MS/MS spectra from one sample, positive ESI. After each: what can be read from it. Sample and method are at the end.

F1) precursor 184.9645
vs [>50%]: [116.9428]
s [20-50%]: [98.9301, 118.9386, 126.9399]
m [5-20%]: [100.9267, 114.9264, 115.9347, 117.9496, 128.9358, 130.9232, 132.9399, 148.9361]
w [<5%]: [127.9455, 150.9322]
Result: Reads as inorganic or metal-containing ion. Confidence 0.80. RT 738 s.

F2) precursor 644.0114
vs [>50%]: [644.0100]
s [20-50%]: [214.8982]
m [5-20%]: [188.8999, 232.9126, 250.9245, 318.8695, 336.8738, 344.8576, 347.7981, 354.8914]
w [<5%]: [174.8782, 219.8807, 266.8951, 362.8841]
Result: Reads as inorganic or metal-containing ion. A better scan would help confirm this. Confidence 0.78. RT 743 s.

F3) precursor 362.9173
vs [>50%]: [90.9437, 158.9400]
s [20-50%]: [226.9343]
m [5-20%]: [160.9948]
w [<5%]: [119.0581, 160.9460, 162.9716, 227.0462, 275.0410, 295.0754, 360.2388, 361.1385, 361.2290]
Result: Reads as inorganic or metal-containing ion. Confidence 0.80. RT 703 s.

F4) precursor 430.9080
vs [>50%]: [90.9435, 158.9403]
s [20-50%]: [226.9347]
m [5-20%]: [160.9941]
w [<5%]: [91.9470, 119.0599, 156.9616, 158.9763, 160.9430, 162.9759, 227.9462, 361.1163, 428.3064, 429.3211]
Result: Reads as inorganic or metal-containing ion. Confidence 0.80. RT 680 s.

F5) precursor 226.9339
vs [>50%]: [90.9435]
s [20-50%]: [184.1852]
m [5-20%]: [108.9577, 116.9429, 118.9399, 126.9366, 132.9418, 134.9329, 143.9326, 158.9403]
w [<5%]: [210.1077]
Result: Reads as inorganic or metal-containing ion. Confidence 0.80. RT 717 s.

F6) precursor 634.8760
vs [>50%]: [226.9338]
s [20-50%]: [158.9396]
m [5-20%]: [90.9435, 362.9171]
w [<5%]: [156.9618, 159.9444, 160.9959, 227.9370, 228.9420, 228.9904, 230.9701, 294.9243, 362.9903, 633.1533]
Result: Reads as inorganic or metal-containing ion. Confidence 0.80. RT 693 s.

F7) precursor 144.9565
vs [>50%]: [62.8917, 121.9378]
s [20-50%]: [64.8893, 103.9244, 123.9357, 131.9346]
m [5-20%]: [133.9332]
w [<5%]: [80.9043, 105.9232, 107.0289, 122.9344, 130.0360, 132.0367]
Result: Reads as inorganic or metal-containing ion. Confidence 0.80. RT 732 s.

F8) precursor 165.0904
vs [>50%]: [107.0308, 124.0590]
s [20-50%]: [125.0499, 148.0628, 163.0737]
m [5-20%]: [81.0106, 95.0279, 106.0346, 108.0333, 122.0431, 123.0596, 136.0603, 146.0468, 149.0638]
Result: Best ion formula, uncertain: C6H9N6+. A better scan would help confirm this. Much of the strong signal is not assigned to this ion. RT 735 s.

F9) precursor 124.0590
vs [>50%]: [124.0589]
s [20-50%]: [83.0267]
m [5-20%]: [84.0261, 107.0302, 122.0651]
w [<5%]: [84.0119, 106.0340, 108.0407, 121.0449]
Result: Best ion formula, uncertain: C2H7N5Na+. A better scan would help confirm this. RT 732 s.

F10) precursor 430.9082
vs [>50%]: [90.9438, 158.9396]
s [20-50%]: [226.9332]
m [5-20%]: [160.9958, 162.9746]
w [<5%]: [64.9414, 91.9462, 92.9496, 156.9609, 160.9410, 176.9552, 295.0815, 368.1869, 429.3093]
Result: Reads as inorganic or metal-containing ion. Confidence 0.80. RT 721 s.

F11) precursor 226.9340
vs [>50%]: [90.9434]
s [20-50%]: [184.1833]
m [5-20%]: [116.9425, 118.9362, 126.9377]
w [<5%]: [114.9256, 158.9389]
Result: Reads as inorganic or metal-containing ion. Confidence 0.80. RT 678 s.

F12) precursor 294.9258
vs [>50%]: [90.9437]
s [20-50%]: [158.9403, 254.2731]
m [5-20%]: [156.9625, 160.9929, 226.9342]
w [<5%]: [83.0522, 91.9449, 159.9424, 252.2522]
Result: Reads as inorganic or metal-containing ion. Confidence 0.80. RT 704 s.

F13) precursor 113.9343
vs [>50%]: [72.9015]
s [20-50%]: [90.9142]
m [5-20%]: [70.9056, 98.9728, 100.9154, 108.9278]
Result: Reads as inorganic or metal-containing ion. Confidence 0.80. RT 750 s.

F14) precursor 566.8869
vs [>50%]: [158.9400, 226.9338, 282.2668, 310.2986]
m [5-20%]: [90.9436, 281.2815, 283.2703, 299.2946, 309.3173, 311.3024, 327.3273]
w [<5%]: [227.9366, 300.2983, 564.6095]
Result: Reads as inorganic or metal-containing ion. A better scan would help confirm this. Confidence 0.60. RT 681 s.

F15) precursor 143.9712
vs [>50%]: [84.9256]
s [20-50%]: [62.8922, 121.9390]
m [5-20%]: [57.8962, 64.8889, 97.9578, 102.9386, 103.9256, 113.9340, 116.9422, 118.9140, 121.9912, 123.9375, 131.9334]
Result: Reads as inorganic or metal-containing ion. Confidence 0.80. RT 743 s.

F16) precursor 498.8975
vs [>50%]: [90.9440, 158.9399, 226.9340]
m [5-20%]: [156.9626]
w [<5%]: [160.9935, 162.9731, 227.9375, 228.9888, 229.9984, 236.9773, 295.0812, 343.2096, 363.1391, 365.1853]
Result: Reads as inorganic or metal-containing ion. Confidence 0.80. RT 703 s.

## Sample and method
Source: Cyanobacteria
Mass spectrometer: maXis
Study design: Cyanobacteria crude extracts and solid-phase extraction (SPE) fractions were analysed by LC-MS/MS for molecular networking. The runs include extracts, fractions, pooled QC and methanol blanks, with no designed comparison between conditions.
Preparation in this study: Extracts and SPE fractions; UltiMate 3000 UPLC, Kinetex 1.7 um C18 column (50x2.1 mm), maXis Impact HD Q-TOF with ESI, Bruker.
Method: C18 reversed phase, ESI, maXis Q-TOF
Title: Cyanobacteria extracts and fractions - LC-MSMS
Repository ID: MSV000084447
